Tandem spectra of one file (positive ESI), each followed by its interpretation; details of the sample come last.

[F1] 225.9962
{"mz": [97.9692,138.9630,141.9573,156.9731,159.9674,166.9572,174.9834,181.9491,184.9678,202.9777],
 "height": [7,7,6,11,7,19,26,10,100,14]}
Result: Reads as inorganic or metal-containing ion. Eluted at 244 s.

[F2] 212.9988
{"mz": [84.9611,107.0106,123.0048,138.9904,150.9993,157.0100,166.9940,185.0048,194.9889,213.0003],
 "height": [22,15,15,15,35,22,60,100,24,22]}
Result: Candidate ion formulas, none certain: C6H6NaO7+ (score 0.23, explains 58%). Precursor loses H2O to 194.9889, CO to 185.0048, CH2O2 to 166.9940. Eluted at 58 s.

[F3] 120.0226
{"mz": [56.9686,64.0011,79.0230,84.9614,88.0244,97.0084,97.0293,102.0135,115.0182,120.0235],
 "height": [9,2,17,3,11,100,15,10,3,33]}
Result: Precursor loses H2O to 102.0135. Eluted at 195 s.

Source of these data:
Species: Taonia atomaria
MS platform: LCMS-qTOF
Preparation in this study: Algal surface extracted for 5 s in methanol; analysed by LC-qTOF mass spectrometry.
This injection: extract: methanol, 5 s surface dip; material: algal surface extract
Study: Taonia atomaria EMPREINTES project
Keywords: Seaweed Surface Metabolomics
MassIVE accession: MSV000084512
